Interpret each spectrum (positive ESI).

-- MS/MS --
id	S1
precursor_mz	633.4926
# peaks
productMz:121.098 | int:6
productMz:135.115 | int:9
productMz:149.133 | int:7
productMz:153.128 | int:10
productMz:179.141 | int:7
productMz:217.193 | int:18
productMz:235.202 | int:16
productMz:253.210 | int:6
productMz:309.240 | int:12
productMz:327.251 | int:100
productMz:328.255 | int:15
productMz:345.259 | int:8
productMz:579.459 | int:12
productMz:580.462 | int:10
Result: Precursor loses 3 H2O to 579.459. RT = 5.4 min

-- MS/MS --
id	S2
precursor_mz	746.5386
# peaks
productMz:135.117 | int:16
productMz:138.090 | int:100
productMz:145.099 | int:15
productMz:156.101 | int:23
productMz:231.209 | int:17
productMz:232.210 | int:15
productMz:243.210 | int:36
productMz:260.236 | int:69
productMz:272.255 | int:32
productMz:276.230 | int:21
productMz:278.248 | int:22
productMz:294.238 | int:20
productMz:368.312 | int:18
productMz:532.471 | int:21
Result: Low-mass fragments fit 135.117 C10H15+. RT = 7.6 min

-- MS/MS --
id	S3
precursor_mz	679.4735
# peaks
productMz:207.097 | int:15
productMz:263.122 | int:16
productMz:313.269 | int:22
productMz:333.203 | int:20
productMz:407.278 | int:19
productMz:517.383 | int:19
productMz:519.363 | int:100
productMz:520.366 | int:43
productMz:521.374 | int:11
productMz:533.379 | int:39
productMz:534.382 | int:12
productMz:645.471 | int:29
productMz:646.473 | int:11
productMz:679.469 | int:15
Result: Tentative composition C37H68NaO9+. RT = 8.6 min.
Peak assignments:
  679.469 = C37H68NaO9+ precursor
  533.379 = C30H54NaO6+
  519.363 = C29H52NaO6+
  517.383 = C30H54NaO5+
  407.278 = C24H39O5+
  313.269 = C19H37O3+
  263.122 = C13H20NaO4+
  207.097 = C10H16NaO3+

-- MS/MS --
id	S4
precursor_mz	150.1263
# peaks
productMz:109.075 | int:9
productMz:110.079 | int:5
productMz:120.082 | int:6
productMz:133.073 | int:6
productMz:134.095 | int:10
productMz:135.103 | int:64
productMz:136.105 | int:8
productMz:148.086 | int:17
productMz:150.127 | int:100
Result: Low-mass fragments fit 134.095 C9H12N+. Ranked ion formulas (unconfirmed): C10H16N+, score 0.32. RT = 12.1 min

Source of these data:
Species: Solanum lycopersicum
Acquired on: maXis
Preparation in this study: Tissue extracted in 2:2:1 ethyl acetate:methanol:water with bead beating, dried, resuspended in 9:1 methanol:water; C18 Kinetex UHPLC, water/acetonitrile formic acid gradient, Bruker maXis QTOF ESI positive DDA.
Run details: method: maXis QTOF, C18, positive mode
Study: 3D Nightshade MaXis
Accession: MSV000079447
